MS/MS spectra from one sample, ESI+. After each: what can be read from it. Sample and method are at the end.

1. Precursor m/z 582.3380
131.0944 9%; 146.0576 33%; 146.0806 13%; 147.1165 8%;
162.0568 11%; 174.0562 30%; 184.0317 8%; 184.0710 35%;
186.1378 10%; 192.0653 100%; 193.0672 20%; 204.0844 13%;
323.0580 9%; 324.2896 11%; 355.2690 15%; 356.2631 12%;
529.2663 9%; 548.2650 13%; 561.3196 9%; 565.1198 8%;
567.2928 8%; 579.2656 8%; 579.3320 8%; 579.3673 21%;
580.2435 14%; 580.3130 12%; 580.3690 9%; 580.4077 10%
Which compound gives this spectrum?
Low-mass fragments fit 147.1165 C11H15+, 146.0806 C6H12NO3+. No formula scored well. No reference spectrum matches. tR 6.4 min.

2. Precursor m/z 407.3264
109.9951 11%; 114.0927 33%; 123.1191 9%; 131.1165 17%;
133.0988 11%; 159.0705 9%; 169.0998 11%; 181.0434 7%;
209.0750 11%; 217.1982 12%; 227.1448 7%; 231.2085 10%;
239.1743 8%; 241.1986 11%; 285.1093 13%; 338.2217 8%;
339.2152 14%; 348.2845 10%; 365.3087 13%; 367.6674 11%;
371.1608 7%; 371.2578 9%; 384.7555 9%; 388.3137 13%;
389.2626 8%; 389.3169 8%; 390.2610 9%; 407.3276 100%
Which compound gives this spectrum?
Losses from the precursor: H2O to 389.3169. Best ion formula, uncertain: C24H43N2O3+. A better scan would help confirm this. tR 6.0 min.

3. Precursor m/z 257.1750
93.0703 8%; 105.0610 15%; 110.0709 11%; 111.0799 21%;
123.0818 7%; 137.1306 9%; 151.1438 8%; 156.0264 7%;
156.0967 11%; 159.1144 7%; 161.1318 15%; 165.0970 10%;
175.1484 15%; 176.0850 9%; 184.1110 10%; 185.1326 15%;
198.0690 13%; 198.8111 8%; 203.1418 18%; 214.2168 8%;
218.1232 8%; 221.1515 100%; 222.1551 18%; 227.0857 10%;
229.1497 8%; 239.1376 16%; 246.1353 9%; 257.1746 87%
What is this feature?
Low-mass fragments fit 110.0709 C5H8N3+, 93.0703 C7H9+. No formula scored well. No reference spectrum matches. tR 5.4 min.

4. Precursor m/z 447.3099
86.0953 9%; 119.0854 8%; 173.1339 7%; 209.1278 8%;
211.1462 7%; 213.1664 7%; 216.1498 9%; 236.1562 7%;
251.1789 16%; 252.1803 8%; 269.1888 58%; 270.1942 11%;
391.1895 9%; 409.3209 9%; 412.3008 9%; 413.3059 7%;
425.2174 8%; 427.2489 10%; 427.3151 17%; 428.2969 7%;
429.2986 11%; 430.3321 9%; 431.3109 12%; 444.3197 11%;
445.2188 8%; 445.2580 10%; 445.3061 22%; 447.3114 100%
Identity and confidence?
Losses from the precursor: H2O to 429.2986. Low-mass fragments fit 119.0854 C9H11+. No formula scored well. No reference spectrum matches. tR 5.9 min.

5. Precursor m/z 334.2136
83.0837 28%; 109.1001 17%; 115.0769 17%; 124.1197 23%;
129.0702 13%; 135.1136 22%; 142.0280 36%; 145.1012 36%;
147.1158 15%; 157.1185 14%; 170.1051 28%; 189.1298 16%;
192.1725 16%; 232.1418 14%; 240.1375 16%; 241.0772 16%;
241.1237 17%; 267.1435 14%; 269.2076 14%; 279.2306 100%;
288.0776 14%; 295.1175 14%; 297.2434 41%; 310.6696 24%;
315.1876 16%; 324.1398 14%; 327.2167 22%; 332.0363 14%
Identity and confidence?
Low-mass fragments fit 145.1012 C11H13+, 129.0702 C10H9+. No formula scored well. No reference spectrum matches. tR 5.2 min.

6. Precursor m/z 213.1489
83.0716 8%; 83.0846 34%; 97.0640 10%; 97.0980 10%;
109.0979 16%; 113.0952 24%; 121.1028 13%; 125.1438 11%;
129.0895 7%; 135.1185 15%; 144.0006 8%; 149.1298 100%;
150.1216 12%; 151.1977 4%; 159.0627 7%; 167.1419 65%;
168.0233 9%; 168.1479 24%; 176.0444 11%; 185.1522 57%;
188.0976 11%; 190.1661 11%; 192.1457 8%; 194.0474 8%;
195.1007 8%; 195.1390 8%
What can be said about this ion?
The ion is C12H21O3+. Much of the strong signal is not assigned to this ion. tR 4.7 min.

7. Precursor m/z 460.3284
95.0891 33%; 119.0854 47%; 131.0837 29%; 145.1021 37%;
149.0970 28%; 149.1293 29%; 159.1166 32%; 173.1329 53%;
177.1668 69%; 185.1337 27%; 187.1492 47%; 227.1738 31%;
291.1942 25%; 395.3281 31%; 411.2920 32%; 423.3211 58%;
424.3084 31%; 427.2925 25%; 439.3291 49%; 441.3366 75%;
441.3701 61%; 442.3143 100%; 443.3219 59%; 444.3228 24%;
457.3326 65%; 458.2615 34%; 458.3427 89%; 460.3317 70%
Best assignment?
Losses from the precursor: 2 H2O to 424.3084. Low-mass fragments fit 173.1329 C13H17+, 159.1166 C12H15+, 149.0970 C10H13O+, 145.1021 C11H13+, 119.0854 C9H11+. No formula scored well. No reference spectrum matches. tR 6.3 min.

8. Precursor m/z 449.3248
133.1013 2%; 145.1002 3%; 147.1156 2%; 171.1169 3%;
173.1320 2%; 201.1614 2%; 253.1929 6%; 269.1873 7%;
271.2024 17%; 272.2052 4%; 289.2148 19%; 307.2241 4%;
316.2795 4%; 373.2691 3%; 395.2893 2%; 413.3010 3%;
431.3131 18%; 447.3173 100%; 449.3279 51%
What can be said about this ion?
Losses from the precursor: H2O to 431.3131. Best ion formula, uncertain: C27H45O5+. tR 6.0 min.

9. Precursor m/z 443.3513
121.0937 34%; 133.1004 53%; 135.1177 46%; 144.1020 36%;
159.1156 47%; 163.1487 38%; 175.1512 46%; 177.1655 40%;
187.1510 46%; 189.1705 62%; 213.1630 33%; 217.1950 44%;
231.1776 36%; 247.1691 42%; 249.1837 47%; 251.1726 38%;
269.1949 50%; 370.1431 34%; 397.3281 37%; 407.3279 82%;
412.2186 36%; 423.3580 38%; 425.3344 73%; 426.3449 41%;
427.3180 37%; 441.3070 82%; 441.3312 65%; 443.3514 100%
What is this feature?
Best ion formula, uncertain: C29H47O3+. tR 6.0 min.

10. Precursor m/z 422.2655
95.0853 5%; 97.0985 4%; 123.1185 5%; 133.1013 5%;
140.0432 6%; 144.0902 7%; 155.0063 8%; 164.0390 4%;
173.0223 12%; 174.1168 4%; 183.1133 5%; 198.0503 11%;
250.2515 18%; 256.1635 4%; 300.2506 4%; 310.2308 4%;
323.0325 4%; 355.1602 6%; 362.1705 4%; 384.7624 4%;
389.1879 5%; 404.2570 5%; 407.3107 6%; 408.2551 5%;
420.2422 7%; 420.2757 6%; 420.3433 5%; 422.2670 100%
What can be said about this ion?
Losses from the precursor: H2O to 404.2570. Low-mass fragments fit 133.1013 C10H13+, 95.0853 C7H11+. No formula scored well. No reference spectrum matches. tR 6.9 min.

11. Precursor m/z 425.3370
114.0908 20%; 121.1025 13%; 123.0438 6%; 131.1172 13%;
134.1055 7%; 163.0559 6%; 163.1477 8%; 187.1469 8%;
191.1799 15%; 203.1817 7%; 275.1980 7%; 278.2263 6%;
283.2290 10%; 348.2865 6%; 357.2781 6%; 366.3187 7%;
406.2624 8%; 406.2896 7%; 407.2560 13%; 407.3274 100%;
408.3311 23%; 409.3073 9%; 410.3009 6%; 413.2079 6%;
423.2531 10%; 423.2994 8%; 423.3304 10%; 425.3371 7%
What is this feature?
Losses from the precursor: H2O to 407.3274. Best ion formula, uncertain: C24H45N2O4+. tR 6.0 min.

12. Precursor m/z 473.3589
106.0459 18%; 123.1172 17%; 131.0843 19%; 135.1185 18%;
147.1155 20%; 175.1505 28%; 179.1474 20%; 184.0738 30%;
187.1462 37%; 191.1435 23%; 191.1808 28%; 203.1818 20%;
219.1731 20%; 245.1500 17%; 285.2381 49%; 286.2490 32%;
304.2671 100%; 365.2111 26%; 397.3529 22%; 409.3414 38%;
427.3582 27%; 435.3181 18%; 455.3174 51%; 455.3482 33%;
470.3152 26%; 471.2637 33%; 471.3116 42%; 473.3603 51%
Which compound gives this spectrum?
Losses from the precursor: H2O to 455.3482. Low-mass fragments fit 123.1172 C9H15+. No formula scored well. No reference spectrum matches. tR 6.5 min.

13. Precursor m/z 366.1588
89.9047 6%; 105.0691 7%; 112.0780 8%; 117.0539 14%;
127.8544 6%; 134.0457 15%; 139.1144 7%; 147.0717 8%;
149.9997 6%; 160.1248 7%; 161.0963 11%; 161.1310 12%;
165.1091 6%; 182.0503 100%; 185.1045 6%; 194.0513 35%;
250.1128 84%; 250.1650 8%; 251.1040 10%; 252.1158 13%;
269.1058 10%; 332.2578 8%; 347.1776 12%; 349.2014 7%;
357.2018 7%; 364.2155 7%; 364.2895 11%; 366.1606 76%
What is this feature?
Best ion formula, uncertain: C16H24N5O3S+. tR 4.8 min.
Ranked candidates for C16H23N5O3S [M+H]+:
  CSc1nc(NCC=C(C)C)c2ncn(C3OC(CO)CC3O)c2n1 (in silico): 0.11
  CSc1nc(NCC=C(C)C)c2ncn(C3OC(C)C(O)C3O)c2n1 (in silico): 0.03
  not listed: 0.86

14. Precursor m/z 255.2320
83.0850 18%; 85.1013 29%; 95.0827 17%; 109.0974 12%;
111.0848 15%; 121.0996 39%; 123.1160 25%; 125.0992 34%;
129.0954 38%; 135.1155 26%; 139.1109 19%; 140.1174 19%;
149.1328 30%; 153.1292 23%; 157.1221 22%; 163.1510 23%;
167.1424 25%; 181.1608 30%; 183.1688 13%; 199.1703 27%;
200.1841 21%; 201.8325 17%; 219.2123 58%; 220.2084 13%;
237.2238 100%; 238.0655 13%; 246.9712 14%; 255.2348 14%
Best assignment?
Losses from the precursor: C4H8 to 199.1703. The ion is C16H31O2+. Much of the strong signal is not assigned to this ion. tR 7.6 min.

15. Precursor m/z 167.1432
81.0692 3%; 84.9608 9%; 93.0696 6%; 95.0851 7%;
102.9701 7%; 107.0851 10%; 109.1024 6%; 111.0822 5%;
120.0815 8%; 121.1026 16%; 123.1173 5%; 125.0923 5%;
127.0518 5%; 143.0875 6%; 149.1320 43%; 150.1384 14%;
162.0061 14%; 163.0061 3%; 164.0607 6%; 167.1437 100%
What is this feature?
Losses from the precursor: H2O to 149.1320, C2H6O to 121.1026. Low-mass fragments fit 149.1320 C11H17+, 123.1173 C9H15+, 107.0851 C8H11+, 95.0851 C7H11+, 93.0696 C7H9+. No formula scored well. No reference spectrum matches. tR 4.7 min.

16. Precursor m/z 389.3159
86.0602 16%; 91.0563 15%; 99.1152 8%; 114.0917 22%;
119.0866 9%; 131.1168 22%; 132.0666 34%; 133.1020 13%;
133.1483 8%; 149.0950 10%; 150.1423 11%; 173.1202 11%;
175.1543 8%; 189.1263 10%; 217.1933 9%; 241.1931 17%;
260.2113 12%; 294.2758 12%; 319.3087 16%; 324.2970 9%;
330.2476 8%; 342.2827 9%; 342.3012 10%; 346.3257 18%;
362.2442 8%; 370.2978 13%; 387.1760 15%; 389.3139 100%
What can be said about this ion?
Low-mass fragments fit 133.1020 C10H13+, 114.0917 C6H12NO+, 86.0602 C4H8NO+. No formula scored well. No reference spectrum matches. tR 6.6 min.

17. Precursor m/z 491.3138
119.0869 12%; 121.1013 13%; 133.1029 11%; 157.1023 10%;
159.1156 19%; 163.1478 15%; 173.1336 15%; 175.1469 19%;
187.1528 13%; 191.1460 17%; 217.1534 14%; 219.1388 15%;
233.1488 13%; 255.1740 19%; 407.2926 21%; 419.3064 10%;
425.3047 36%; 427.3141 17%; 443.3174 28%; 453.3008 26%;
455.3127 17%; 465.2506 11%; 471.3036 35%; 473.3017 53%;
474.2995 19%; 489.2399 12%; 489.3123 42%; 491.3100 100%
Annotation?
Low-mass fragments fit 163.1478 C12H19+, 121.1013 C9H13+. No formula scored well. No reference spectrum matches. tR 5.1 min.

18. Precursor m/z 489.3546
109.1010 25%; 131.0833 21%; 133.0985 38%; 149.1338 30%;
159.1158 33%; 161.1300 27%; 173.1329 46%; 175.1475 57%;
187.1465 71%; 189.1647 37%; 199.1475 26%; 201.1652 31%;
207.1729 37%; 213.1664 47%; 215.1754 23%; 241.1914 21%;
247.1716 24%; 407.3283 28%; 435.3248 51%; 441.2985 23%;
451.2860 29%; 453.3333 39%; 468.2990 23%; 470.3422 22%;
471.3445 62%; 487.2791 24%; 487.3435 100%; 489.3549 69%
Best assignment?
Losses from the precursor: H2O to 471.3445, 2 H2O to 453.3333, 3 H2O to 435.3248. Best ion formula, uncertain: C30H49O5+. A better scan would help confirm this. tR 5.5 min.

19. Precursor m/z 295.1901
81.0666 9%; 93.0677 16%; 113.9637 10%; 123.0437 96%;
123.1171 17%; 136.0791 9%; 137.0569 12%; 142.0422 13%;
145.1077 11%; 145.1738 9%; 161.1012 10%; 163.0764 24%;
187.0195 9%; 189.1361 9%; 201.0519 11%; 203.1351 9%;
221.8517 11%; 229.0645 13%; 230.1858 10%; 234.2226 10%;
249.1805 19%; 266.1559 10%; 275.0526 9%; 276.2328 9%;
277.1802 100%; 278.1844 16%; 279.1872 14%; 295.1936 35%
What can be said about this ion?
Losses from the precursor: H2O to 277.1802. C17H27O4+; most likely C17H26O4 as [M+H]+. No structure assigned. tR 5.7 min.
Ranked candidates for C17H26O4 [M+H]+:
  2-decyl-4,6-dihydroxybenzoic acid, CCCCCCCCCCc1cc(O)cc(O)c1C(=O)O: 0.10
  11-(3,4-dihydroxyphenyl)undecanoic acid, O=C(O)CCCCCCCCCCc1ccc(O)c(O)c1: 0.05
  11-(2,5-dihydroxyphenyl)undecanoic acid, O=C(O)CCCCCCCCCCc1cc(O)ccc1O: 0.03
  not listed: 0.82

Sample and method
Source: Mus musculus
Mass spectrometer: maXis
Preparation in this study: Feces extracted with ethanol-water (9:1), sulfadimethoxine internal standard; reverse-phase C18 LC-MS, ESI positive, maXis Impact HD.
Treatment: normal chow diet
Method: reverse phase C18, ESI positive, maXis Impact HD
Antibiotics: none
Material: feces
Strain: FVB
Health: TGFbrko
Time: 2-3 months
Extract: ethanol-water (9:1)
Project: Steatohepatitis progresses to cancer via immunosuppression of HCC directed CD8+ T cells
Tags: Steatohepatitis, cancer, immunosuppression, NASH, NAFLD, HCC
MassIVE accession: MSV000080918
